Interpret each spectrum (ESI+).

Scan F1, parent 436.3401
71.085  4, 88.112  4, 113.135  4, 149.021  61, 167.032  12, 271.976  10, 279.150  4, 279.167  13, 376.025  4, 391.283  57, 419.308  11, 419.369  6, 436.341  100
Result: Neutral losses: C2H7N to 391.283. Low-mass fragments fit 88.112 C5H14N+, 71.085 C5H11+. Elutes at 3.7 min.

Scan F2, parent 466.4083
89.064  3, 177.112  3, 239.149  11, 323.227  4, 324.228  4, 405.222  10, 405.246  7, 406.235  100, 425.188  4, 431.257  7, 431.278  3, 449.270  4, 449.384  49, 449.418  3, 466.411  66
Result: Ion formula probably C25H56NO6+. A better scan would help confirm this. Elutes at 3.2 min.

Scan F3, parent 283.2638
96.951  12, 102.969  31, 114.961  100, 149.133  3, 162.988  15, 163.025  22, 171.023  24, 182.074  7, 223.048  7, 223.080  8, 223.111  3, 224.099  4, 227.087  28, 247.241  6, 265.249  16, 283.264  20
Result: Ion formula probably C18H35O2+. Some main peaks are unassigned, so the spectrum may be mixed. Elutes at 3.1 min.

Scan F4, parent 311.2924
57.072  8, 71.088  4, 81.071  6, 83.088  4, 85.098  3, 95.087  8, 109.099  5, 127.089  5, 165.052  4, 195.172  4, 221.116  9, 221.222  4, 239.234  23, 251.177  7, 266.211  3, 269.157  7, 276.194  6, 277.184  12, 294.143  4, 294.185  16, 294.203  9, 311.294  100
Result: Ion formula C20H39O2+; adduct and structure open. A better scan would help confirm this. Elutes at 3.9 min.

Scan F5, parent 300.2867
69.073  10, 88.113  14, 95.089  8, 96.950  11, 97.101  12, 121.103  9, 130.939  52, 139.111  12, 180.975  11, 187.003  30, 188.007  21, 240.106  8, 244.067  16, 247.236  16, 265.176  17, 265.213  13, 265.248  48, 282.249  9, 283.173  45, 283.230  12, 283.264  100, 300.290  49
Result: Neutral losses: H2O + NH3 to 265.248. Low-mass fragments fit 97.101 C7H13+. Elutes at 3.4 min.

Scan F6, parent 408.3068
71.087  4, 81.018  5 "CH5O4+", 81.027  5, 113.133  3, 149.023  100 "C8H5O3+", 150.087  5, 164.104  4, 167.034  22 "C8H7O4+", 178.118  5, 192.132  7, 206.150  8, 220.161  3, 221.174  40 "C11H25O4+", 222.182  4, 250.177  40, 261.152  4, 266.169  18, 279.158  11 "C16H23O4+", 294.165  4, 362.304  9 "C23H40NO2+ loss of CH2O2", 391.284  60 "C24H39O4+ loss of NH3", 408.307  41 "C24H42NO4+ (precursor)"
Result: Likely formula C24H38O4 ([M+NH4]+, ion C24H42NO4+). Likely class: Benzene and substituted derivatives. Elutes at 3.3 min.
Ranked candidates for C24H38O4 [M+NH4]+: 0.30 Bis(2-ethylhexyl) terephthalate, CCCCC(CC)COC(=O)c1ccc(C(=O)OCC(CC)CCCC)cc1 | 0.09 bis(2-ethylhexyl) benzene-1,3-dicarboxylate, CCCCC(CC)COC(=O)c1cccc(C(=O)OCC(CC)CCCC)c1 | 0.06 dioctyl benzene-1,4-dicarboxylate, CCCCCCCCOC(=O)c1ccc(C(=O)OCCCCCCCC)cc1 | 0.04 bis(6-methylheptyl) benzene-1,3-dicarboxylate, CC(C)CCCCCOC(=O)c1cccc(C(=O)OCCCCCC(C)C)c1 | 0.04 dioctyl benzene-1,3-dicarboxylate, CCCCCCCCOC(=O)c1cccc(C(=O)OCCCCCCCC)c1 | 0.47 other

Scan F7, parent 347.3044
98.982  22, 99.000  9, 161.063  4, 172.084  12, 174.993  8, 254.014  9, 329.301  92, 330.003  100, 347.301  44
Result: Ion formula probably C22H39N2O+. A better scan would help confirm this. Some main peaks are unassigned, so the spectrum may be mixed. Elutes at 3.2 min.

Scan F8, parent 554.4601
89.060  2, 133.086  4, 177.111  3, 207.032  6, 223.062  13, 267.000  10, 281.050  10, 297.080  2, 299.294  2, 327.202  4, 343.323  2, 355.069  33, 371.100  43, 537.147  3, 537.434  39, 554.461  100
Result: Neutral losses: NH3 to 537.434. Low-mass fragments fit 133.086 C6H13O3+, 89.060 C4H9O2+. Elutes at 3.0 min.

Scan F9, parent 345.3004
57.072  5, 71.087  5, 81.071  3, 85.102  3, 95.086  6, 109.100  4, 123.117  3, 253.251  23 "C17H33O+ loss of C3H8O3", 271.262  5 "C17H35O2+ loss of C3H6O2", 327.288  100 "C20H39O3+ loss of H2O", 328.008  4, 328.080  13, 345.299  31 "C20H41O4+ (precursor)"
Result: Tentatively the lipid MG 17:0 (C20H40O4, [M+H]+). Elutes at 3.1 min.

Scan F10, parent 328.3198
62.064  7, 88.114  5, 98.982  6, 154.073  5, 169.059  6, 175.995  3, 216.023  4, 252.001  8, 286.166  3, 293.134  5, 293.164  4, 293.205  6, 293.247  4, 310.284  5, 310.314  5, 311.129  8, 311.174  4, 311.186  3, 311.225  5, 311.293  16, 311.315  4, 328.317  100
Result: Neutral losses: NH3 to 311.293. Elutes at 3.3 min.

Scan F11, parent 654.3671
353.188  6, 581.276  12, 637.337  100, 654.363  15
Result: Neutral losses: NH3 to 637.337. Tentative formulas, best first: C28H57NNaO14+ (score 0.26, explains 100%); C43H48N3O3+ (score 0.18, explains 100%). Elutes at 3.4 min.

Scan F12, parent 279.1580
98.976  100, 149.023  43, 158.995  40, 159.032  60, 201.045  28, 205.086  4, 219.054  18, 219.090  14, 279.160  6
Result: Likely calcium adduct ion: CaC10H27N2O4+. Elutes at 3.5 min.

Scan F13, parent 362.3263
57.073  4, 71.087  4, 95.086  4, 253.252  23 "C17H33O+", 271.263  5 "C17H35O2+ loss of C3H9NO2", 327.289  100 "C20H39O3+ loss of H2O + NH3", 345.299  58 "C20H41O4+ loss of NH3", 362.326  13 "C20H44NO4+ (precursor)"
Result: Likely the lipid MG 17:0 (C20H40O4, [M+NH4]+). Elutes at 3.2 min.

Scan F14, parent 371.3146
55.059  7, 57.072  8, 59.062  14, 71.088  5, 74.103  4, 83.051  10, 83.064  4, 88.115  3, 101.060  32 "C5H9O2+", 111.045  43, 129.055  95 "C6H9O3+", 147.064  23 "C6H11O4+", 171.103  4, 241.179  17 "C14H25O3+", 259.199  23, 311.020  4, 311.318  8, 354.168  8, 371.316  100 "C22H43O4+ (precursor)"
Result: Ion formula C22H43O4+; adduct and structure open. A better scan would help confirm this. Elutes at 3.7 min.

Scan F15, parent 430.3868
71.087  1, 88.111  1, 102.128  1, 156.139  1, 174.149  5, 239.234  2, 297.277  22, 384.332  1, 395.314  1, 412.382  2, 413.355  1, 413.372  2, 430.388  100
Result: Low-mass fragments fit 174.149 C9H20NO2+. Tentative formulas, best first: C25H52NO4+ (score 0.32, explains 48%). Elutes at 4.0 min.

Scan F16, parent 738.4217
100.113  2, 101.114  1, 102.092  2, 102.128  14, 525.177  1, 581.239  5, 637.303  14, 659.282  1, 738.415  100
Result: Low-mass fragments fit 102.128 C6H16N+, 102.092 C5H12NO+, 100.113 C6H14N+. Elutes at 2.6 min.

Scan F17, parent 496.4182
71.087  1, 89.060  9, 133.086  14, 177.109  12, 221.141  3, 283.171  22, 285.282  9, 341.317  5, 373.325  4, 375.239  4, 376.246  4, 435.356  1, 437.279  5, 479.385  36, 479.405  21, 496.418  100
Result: Ion formula probably C26H58NO7+. A better scan would help confirm this. Elutes at 2.6 min.

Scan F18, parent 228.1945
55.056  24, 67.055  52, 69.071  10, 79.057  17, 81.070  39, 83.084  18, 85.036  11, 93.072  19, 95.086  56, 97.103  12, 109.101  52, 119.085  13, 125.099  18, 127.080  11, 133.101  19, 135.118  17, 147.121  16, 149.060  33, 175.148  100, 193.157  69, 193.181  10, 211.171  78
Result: Neutral losses: H2O + NH3 to 193.157. Low-mass fragments fit 109.101 C8H13+, 95.086 C7H11+, 83.084 C6H11+, 81.070 C6H9+, 69.071 C5H9+. Elutes at 3.3 min.

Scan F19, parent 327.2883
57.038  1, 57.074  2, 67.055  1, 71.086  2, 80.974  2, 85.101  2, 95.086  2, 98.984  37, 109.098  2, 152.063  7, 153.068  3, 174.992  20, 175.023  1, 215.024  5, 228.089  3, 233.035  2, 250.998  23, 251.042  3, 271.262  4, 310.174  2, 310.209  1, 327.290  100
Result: Ion formula probably C20H39O3+. Another ion of the same compound would help confirm this. Elutes at 3.3 min.

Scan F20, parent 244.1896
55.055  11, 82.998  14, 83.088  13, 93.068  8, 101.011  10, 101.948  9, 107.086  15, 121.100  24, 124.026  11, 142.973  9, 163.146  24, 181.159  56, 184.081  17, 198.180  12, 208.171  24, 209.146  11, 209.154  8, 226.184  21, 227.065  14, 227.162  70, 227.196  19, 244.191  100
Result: Ion formula C13H26NO3+; adduct and structure open. A better scan would help confirm this. Elutes at 3.3 min.

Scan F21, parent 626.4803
133.086  2, 283.263  50 "C18H35O2+", 609.277  2, 609.455  17 "C32H65O10+ loss of NH3", 626.485  100 "C32H68NO10+ (precursor)"
Result: Ion formula probably C32H68NO10+. A better scan would help confirm this. Elutes at 2.8 min.
Ranked candidates for C32H64O10 [M+NH4]+: 0.39 CCCCCCCCCCCCCCCC(=O)OCCOCCOCCOCCOCCOCCOCCOCCO | 0.61 other

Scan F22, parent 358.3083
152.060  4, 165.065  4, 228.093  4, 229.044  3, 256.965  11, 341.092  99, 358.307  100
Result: Ion formula C22H41NNaO+; adduct and structure open. Another ion of the same compound would help confirm this. Some main peaks are unassigned, so the spectrum may be mixed. Elutes at 4.0 min.

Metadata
Organism: Homo sapiens
Material: plasma
Title: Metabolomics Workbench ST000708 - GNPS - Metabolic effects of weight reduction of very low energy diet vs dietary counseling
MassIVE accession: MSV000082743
